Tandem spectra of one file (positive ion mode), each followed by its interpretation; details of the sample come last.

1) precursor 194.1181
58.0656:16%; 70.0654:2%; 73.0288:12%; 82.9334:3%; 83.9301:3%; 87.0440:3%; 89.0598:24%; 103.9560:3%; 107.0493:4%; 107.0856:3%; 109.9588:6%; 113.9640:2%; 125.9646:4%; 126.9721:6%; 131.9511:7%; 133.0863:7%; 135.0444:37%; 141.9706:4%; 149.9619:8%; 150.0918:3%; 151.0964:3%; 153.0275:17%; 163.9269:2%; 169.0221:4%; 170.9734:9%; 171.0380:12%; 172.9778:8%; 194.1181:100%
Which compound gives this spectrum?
Ion formula probably C11H16NO2+. Confidence 0.68. Retention 0.0 min.
Fragment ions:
- 194.1181 C11H16NO2+ precursor
- 150.0918 C9H12NO+
- 135.0444 C8H7O2+
- 107.0856 C8H11+
- 107.0493 C7H7O+
- 87.0440 C4H7O2+
- 73.0288 C3H5O2+
- 70.0654 C4H8N+
- 58.0656 C3H8N+
Structure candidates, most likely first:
- (4-carboxyphenyl)methyl-trimethylazanium, C[N+](C)(C)Cc1ccc(C(=O)O)cc1 as [M]+ (0.19)
- (3-carboxyphenyl)methyl-trimethylazanium, C[N+](C)(C)Cc1cccc(C(=O)O)c1 as [M]+ (0.07)
- 1,3-Benzodioxolylbutanamine, CCC(N)Cc1ccc2c(c1)OCO2 as [M+H]+ (0.06)
- not listed (0.68)

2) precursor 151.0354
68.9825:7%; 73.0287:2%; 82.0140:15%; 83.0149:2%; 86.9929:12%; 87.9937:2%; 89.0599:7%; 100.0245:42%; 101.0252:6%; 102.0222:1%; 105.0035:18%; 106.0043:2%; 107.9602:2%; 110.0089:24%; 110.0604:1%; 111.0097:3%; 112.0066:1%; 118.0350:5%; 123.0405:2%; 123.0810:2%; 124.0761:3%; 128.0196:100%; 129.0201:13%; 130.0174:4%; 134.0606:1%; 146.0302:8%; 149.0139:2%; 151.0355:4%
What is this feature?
Likely magnesium adduct ion: MgC5H7N2O2+. Confidence 0.79. Retention 0.1 min.

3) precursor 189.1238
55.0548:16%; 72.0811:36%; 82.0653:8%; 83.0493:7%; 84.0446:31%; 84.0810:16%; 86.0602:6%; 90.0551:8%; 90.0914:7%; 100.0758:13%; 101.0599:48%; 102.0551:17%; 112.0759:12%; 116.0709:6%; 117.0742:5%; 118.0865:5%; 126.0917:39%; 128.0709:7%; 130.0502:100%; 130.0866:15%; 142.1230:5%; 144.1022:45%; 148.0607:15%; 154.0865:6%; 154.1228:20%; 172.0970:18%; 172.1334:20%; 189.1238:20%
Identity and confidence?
Likely formula C8H16N2O3 ([M+H]+, ion C8H17N2O3+). Confidence 0.88. Retention 0.3 min.
Fragment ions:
- 189.1238 C8H17N2O3+ precursor
- 172.0970 C8H14NO3+
- 154.0865 C8H12NO2+
- 144.1022 C7H14NO2+
- 130.0866 C6H12NO2+
- 130.0502 C5H8NO3+
- 128.0709 C6H10NO2+
- 126.0917 C7H12NO+
- 118.0865 C5H12NO2+
- 116.0709 C5H10NO2+
- 112.0759 C6H10NO+
- 102.0551 C4H8NO2+
- 101.0599 C5H9O2+
- 100.0758 C5H10NO+
- 90.0914 C4H12NO+
- 90.0551 C3H8NO2+
- 86.0602 C4H8NO+
- 84.0810 C5H10N+
- 84.0446 C4H6NO+
- 83.0493 C5H7O+
- 82.0653 C5H8N+
- 72.0811 C4H10N+
- 55.0548 C4H7+

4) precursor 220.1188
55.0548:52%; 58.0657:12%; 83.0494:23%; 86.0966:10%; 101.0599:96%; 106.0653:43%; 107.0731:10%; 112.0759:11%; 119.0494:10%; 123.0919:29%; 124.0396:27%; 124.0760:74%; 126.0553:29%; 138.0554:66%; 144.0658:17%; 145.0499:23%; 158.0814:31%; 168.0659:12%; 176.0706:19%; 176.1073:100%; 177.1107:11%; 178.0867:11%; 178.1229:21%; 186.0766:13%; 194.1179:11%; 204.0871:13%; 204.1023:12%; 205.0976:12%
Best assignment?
Ion formula probably C10H14N5O+. A better scan would help confirm this. Retention 0.4 min.

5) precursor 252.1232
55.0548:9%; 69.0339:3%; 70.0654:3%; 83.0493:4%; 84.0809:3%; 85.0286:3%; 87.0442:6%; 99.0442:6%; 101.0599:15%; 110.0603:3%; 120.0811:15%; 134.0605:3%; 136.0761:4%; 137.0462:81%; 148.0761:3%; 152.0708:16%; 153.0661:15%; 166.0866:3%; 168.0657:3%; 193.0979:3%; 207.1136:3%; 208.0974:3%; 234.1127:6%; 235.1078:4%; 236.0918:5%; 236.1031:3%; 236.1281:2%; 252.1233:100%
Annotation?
Ion formula C13H18NO4+; adduct and structure open. Retention 0.4 min.

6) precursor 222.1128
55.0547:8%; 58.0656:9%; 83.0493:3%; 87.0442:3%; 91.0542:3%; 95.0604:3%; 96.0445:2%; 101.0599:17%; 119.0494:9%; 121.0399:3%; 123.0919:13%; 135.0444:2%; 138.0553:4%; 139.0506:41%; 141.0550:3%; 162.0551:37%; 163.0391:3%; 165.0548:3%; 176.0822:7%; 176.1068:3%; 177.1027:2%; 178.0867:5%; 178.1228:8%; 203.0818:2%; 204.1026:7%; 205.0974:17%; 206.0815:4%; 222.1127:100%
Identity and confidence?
Ion formula probably C12H16NO3+. Confidence 0.79. Retention 0.6 min.
Fragment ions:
- 222.1127 C12H16NO3+ precursor
- 206.0815 C11H12NO3+
- 204.1026 C12H14NO2+
- 178.1228 C11H16NO+
- 178.0867 C10H12NO2+
- 176.1068 C11H14NO+
- 165.0548 C9H9O3+
- 163.0391 C9H7O3+
- 162.0551 C9H8NO2+
- 138.0553 C7H8NO2+
- 135.0444 C8H7O2+
- 119.0494 C8H7O+
- 101.0599 C5H9O2+
- 96.0445 C5H6NO+
- 91.0542 C7H7+
- 87.0442 C4H7O2+
- 83.0493 C5H7O+
- 58.0656 C3H8N+
- 55.0547 C4H7+

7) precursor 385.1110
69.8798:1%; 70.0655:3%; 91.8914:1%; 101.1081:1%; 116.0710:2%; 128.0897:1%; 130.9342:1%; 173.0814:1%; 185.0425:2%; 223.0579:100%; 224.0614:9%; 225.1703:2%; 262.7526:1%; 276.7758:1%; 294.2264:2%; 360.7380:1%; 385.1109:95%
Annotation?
Likely catalpol, OCC1OC(OC2OC=CC3C(O)C4OC4(CO)C23)C(O)C(O)C1O or a close isomer (C15H22O10, [M+Na]+). Confidence 0.72. Retention 0.8 min.
Fragment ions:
- 385.1109 C15H22NaO10+ precursor
- 223.0579 C9H12NaO5+
Structure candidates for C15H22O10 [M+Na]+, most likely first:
- catalpol, OCC1OC(OC2OC=CC3C(O)C4OC4(CO)C23)C(O)C(O)C1O (0.72)
- not listed (0.28)

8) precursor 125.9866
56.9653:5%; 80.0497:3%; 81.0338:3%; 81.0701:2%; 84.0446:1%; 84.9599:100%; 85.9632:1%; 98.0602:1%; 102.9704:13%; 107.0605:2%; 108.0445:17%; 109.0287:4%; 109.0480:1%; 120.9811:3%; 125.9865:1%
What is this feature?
Likely calcium adduct ion: CaC3H4NO2+. Confidence 0.65. Retention 0.9 min.

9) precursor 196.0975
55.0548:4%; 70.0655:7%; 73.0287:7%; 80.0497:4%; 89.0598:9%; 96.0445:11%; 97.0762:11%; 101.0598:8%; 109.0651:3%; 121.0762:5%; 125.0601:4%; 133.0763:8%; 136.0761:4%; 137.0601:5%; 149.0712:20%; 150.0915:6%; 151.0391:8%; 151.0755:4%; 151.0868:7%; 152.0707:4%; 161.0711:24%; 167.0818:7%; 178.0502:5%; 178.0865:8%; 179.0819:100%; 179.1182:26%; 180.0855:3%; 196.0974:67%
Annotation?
Ion formula probably C10H14NO3+. Some main peaks are unassigned, so the spectrum may be mixed. Retention 0.9 min.

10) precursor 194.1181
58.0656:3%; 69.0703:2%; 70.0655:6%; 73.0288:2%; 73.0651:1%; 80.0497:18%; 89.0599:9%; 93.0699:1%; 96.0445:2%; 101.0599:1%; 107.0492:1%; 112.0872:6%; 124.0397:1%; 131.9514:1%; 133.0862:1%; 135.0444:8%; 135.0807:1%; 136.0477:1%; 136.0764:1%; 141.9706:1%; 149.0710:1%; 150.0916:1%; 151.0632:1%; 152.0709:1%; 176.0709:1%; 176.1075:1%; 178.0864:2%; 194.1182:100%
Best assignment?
Ion formula probably C11H16NO2+. Confidence 0.56. Retention 0.9 min.
Fragment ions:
- 194.1182 C11H16NO2+ precursor
- 178.0864 C10H12NO2+
- 176.1075 C11H14NO+
- 152.0709 C8H10NO2+
- 150.0916 C9H12NO+
- 136.0764 C8H10NO+
- 135.0807 C9H11O+
- 135.0444 C8H7O2+
- 124.0397 C6H6NO2+
- 107.0492 C7H7O+
- 101.0599 C5H9O2+
- 96.0445 C5H6NO+
- 93.0699 C7H9+
- 80.0497 C5H6N+
- 73.0651 C4H9O+
- 73.0288 C3H5O2+
- 70.0655 C4H8N+
- 69.0703 C5H9+
- 58.0656 C3H8N+
Structure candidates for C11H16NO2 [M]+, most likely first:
- 6-pyridin-1-ium-1-ylhexanoic acid, O=C(O)CCCCC[n+]1ccccc1 (0.10)
- not listed (0.90)

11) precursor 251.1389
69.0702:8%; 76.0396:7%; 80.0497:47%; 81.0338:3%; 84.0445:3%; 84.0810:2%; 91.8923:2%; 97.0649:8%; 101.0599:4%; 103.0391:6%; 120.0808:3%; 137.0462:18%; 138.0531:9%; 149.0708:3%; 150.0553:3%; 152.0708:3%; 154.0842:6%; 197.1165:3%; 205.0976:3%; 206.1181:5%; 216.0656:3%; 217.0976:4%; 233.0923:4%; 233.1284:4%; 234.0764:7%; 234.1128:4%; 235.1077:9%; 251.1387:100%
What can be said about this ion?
Ion formula C13H19N2O3+; adduct and structure open. A better scan would help confirm this. Confidence 0.97. Retention 1.0 min.
Fragment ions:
- 251.1387 C13H19N2O3+ precursor
- 235.1077 C12H15N2O3+
- 234.1128 C13H16NO3+
- 233.1284 C13H17N2O2+
- 217.0976 C12H13N2O2+
- 206.1181 C12H16NO2+
- 205.0976 C11H13N2O2+
- 152.0708 C8H10NO2+
- 150.0553 C8H8NO2+
- 149.0708 C8H9N2O+
- 120.0808 C8H10N+
- 103.0391 C4H7O3+
- 101.0599 C5H9O2+
- 97.0649 C6H9O+
- 84.0810 C5H10N+
- 84.0445 C4H6NO+
- 81.0338 C5H5O+
- 80.0497 C5H6N+
- 76.0396 C2H6NO2+
- 69.0702 C5H9+
Structure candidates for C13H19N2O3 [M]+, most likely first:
- O=C(O)CNC(=O)CCCCC[n+]1ccccc1 (in silico) (0.15)
- not listed (0.85)

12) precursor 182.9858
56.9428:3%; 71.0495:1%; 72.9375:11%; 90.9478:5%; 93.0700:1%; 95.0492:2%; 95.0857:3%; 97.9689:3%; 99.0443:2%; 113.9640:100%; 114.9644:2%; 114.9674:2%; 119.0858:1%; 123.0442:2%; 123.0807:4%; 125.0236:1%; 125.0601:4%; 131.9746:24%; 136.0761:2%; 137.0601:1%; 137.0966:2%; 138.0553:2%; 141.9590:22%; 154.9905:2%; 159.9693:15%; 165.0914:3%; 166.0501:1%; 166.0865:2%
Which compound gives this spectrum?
Likely inorganic or metal-containing ion. Confidence 0.80. Retention 1.1 min.

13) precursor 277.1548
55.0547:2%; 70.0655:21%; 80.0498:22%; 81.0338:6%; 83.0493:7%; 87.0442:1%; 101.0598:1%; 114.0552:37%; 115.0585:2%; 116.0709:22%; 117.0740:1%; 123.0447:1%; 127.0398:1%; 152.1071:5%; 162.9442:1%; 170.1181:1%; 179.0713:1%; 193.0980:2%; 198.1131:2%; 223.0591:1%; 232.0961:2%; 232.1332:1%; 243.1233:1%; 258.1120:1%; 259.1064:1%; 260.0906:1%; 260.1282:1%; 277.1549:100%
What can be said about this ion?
[M]+ of C15H21N2O3; best candidate, uncertain: O=C(O)C1CCCN1C(=O)CCCC[n+]1ccccc1. Likely class: Carboxylic acids and derivatives. Confidence 0.68. Retention 1.2 min.
Fragment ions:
- 277.1549 C15H21N2O3+ precursor
- 198.1131 C10H16NO3+
- 193.0980 C10H13N2O2+
- 152.1071 C9H14NO+
- 116.0709 C5H10NO2+
- 114.0552 C5H8NO2+
- 83.0493 C5H7O+
- 81.0338 C5H5O+
- 80.0498 C5H6N+
- 70.0655 C4H8N+
- 55.0547 C4H7+
Structure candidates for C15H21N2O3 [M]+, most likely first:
- O=C(O)C1CCCN1C(=O)CCCC[n+]1ccccc1 (0.68)
- not listed (0.32)

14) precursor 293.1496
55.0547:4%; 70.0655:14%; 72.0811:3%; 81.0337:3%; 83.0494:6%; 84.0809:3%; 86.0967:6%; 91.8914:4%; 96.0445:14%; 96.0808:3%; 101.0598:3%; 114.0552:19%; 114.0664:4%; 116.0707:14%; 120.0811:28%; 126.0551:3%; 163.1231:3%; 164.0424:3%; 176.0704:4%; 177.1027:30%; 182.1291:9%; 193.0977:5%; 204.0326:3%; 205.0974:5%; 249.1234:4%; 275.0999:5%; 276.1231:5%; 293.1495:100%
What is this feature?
Ion formula probably C15H21N2O4+. Confidence 0.65. Retention 1.2 min.
Fragment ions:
- 293.1495 C15H21N2O4+ precursor
- 276.1231 C15H18NO4+
- 249.1234 C13H17N2O3+
- 205.0974 C11H13N2O2+
- 193.0977 C10H13N2O2+
- 177.1027 C10H13N2O+
- 176.0704 C10H10NO2+
- 163.1231 C10H15N2+
- 126.0551 C6H8NO2+
- 120.0811 C8H10N+
- 116.0707 C5H10NO2+
- 114.0552 C5H8NO2+
- 101.0598 C5H9O2+
- 96.0808 C6H10N+
- 96.0445 C5H6NO+
- 86.0967 C5H12N+
- 84.0809 C5H10N+
- 83.0494 C5H7O+
- 81.0337 C5H5O+
- 72.0811 C4H10N+
- 70.0655 C4H8N+
- 55.0547 C4H7+

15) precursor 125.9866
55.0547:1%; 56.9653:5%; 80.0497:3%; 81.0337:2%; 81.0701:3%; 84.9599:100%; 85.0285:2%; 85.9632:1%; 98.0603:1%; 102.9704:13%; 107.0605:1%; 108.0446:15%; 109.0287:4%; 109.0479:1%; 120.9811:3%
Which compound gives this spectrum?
Likely calcium adduct ion: CaC3H4NO2+. Confidence 0.65. Retention 1.2 min.

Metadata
Organism or sample type: Homo sapiens
MS platform: Q Exactive
Study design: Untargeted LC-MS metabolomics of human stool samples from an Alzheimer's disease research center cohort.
Sample metadata: material: stool
Study: U19 Stanford ADRC Samples
